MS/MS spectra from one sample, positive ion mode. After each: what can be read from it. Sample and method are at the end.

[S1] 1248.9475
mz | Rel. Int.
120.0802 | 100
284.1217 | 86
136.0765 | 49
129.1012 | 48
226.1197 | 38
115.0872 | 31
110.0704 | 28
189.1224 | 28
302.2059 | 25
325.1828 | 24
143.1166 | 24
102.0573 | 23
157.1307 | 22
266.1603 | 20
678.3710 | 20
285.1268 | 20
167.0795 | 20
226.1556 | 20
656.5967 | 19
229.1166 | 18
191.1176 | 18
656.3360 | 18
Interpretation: Low-mass fragments fit 110.0704 C5H8N3+. Possible markers: 110.0704 (histidine immonium). Retention 6.9 min.

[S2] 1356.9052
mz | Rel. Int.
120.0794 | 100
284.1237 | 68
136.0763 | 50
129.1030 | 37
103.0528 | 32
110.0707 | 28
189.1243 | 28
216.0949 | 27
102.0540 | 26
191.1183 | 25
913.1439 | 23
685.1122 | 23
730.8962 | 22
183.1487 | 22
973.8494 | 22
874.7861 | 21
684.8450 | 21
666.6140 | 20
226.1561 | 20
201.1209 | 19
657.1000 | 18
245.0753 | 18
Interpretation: Low-mass fragments fit 102.0540 C4H8NO2+. Retention 6.9 min.

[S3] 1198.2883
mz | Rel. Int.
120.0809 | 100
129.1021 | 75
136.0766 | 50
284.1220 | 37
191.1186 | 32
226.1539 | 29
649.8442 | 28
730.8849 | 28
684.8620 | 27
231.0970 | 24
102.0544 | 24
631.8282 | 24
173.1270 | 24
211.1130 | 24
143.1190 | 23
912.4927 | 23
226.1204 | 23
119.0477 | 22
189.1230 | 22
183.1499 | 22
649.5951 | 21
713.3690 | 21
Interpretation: Low-mass fragments fit 102.0544 C4H8NO2+. Retention 6.9 min.

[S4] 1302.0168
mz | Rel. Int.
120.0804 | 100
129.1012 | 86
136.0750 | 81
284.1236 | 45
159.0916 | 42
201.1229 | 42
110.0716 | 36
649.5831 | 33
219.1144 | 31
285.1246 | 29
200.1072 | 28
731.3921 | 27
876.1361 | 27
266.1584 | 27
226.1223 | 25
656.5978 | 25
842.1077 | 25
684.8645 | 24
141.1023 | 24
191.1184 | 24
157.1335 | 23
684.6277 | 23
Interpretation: Low-mass fragments fit 157.1335 C8H17N2O+, 141.1023 C7H13N2O+. Retention 6.9 min.

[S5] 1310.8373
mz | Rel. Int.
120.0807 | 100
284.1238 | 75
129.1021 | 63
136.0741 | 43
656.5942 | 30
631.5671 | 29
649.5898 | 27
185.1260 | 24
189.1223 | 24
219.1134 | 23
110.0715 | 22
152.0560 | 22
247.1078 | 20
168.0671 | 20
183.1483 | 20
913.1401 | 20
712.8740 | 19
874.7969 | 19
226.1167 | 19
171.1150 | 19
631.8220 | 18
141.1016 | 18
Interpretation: Unassigned. Retention 6.9 min.

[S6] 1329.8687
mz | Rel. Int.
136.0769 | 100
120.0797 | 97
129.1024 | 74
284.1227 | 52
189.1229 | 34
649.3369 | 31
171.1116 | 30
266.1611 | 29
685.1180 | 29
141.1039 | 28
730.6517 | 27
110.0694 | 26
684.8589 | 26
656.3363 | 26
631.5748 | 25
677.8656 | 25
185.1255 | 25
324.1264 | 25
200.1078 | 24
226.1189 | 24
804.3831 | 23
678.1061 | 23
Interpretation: Not annotated. Retention 7.0 min.

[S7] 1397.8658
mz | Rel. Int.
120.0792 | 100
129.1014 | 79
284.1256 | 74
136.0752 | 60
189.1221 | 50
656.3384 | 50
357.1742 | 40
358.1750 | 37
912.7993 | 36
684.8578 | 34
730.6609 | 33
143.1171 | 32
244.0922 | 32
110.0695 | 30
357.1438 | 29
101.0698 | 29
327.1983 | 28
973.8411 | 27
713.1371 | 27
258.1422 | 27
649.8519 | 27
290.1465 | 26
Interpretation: Low-mass fragments fit 101.0698 C4H9N2O+. Retention 7.0 min.

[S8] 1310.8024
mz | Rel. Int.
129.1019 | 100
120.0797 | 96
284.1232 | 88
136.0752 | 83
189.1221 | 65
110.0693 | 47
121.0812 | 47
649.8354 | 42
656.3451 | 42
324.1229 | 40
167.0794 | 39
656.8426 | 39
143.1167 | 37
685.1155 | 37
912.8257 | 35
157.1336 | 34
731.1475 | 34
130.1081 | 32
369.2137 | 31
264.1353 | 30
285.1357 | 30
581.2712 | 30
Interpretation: Low-mass fragments fit 157.1336 C8H17N2O+. Retention 7.0 min.

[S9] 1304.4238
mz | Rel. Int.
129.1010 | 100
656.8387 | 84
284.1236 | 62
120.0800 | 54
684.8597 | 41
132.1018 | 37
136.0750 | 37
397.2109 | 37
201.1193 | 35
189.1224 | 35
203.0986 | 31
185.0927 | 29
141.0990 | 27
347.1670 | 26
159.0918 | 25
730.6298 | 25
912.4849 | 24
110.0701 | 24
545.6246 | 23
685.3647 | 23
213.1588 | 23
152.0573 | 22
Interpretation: Low-mass fragments fit 132.1018 C6H14NO2+, 110.0701 C5H8N3+. Possible markers: 110.0701 (histidine immonium). Retention 7.0 min.

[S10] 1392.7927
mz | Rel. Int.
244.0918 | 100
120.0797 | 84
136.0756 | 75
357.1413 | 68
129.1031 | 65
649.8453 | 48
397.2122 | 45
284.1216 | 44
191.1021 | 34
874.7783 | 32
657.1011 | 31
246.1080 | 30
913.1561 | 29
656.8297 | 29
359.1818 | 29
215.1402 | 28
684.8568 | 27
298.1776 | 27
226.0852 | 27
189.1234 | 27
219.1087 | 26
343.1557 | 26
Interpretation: Low-mass fragments fit 136.0756 C8H10NO+. Possible markers: 136.0756 (tyrosine immonium). Retention 7.0 min.

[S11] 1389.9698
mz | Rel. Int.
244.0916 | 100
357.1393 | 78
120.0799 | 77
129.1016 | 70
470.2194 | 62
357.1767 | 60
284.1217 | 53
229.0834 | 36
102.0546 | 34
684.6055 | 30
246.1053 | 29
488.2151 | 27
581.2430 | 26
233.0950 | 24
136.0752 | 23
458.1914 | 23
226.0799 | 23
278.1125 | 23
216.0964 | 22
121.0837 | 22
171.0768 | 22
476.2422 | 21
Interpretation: Low-mass fragments fit 102.0546 C4H8NO2+. Retention 7.0 min.

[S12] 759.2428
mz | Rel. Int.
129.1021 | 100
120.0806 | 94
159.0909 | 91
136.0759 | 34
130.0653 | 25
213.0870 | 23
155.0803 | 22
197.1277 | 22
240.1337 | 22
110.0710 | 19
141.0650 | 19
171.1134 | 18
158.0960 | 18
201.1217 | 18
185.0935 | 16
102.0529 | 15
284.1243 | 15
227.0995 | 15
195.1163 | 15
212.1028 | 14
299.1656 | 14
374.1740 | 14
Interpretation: Low-mass fragments fit 159.0909 C10H11N2+, 158.0960 C11H12N+, 141.0650 C6H9N2O2+, 136.0759 C8H10NO+, 130.0653 C9H8N+. Possible markers: 159.0909 (tryptophan immonium), 136.0759 (tyrosine immonium), 130.0653 (indole methylene). Retention 7.0 min.

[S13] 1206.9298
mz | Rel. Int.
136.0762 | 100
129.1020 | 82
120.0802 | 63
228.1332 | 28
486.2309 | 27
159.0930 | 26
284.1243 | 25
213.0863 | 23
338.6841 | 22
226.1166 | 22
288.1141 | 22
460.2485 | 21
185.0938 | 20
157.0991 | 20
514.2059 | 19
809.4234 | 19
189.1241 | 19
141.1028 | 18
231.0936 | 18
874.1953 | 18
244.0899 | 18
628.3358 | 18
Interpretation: Low-mass fragments fit 136.0762 C8H10NO+. Possible markers: 136.0762 (tyrosine immonium). Retention 7.1 min.

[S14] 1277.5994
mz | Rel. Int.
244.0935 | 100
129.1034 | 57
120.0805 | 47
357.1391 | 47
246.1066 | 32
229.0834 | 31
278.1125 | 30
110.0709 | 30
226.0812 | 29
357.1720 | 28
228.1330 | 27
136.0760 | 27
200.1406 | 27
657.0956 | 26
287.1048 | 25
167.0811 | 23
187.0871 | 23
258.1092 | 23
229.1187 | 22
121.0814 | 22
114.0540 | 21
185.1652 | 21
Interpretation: Low-mass fragments fit 136.0760 C8H10NO+, 114.0540 C5H8NO2+. Possible markers: 136.0760 (tyrosine immonium). Retention 7.1 min.

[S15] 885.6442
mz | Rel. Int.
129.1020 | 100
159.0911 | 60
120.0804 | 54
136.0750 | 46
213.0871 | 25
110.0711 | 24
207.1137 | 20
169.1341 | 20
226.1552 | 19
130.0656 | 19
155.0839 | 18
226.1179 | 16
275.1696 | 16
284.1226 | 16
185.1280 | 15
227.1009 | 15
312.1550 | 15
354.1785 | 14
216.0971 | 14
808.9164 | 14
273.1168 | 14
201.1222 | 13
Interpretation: Low-mass fragments fit 159.0911 C10H11N2+. Possible markers: 159.0911 (tryptophan immonium). Retention 7.1 min.

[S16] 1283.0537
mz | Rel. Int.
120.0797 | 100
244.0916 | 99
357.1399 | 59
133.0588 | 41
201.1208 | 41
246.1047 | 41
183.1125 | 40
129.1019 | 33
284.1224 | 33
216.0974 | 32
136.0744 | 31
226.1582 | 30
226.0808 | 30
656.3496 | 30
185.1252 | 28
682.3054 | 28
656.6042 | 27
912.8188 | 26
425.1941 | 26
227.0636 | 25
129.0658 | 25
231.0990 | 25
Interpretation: No annotation. Retention 7.1 min.

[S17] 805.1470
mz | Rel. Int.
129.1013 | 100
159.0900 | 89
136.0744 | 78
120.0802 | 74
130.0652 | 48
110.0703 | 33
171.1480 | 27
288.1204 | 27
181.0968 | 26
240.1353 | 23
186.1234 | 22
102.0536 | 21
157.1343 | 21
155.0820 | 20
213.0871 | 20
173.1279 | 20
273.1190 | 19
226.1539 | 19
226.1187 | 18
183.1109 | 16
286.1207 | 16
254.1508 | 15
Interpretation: Low-mass fragments fit 130.0652 C9H8N+, 110.0703 C5H8N3+, 102.0536 C4H8NO2+. Possible markers: 130.0652 (indole methylene), 110.0703 (histidine immonium). Retention 7.1 min.

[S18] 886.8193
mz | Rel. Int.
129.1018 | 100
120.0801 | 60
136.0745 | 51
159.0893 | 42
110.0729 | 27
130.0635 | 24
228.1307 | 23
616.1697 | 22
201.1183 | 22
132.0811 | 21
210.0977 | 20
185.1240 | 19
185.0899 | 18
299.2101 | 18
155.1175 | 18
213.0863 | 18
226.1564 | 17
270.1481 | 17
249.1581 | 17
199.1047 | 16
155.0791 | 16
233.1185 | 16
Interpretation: Low-mass fragments fit 155.1175 C8H15N2O+, 132.0811 C9H10N+. Retention 7.2 min.

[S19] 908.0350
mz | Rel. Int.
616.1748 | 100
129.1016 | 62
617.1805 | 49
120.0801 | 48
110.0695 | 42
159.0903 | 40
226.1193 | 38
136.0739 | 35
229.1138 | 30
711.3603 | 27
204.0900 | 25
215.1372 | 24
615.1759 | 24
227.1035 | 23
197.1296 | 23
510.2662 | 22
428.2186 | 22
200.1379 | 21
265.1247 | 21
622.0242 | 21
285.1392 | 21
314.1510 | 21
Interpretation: Low-mass fragments fit 159.0903 C10H11N2+. Possible markers: 159.0903 (tryptophan immonium). Retention 7.3 min.

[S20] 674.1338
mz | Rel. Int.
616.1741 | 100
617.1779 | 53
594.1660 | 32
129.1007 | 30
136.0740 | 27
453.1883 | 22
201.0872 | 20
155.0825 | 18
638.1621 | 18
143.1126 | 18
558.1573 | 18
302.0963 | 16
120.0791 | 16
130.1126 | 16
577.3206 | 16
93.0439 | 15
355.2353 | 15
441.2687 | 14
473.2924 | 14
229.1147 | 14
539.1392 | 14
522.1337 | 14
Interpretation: Mass differences fit HPO3 to 594.1660. Low-mass fragments fit 93.0439 C5H5N2+. Retention 7.4 min.

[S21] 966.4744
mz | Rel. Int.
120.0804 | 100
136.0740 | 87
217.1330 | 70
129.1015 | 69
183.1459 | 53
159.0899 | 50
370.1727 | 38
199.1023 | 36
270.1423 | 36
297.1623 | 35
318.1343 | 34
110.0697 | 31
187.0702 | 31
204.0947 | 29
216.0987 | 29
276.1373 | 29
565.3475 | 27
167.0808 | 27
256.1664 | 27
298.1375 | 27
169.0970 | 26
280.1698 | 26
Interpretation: No confident match or formula. Retention 7.6 min.

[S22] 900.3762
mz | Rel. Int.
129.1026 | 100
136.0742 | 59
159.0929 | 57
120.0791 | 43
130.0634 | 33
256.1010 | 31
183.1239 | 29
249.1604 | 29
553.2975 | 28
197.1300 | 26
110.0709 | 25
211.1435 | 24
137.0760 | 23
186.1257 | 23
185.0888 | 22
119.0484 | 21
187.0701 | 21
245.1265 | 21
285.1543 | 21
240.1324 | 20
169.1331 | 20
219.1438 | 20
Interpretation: Unassigned. Retention 7.6 min.

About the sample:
Sample origin: Homo sapiens
MS platform: maXis
Run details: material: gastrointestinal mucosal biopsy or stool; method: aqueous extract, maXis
Project: Human dataset
Keywords: Human, Gastrointestinal tract
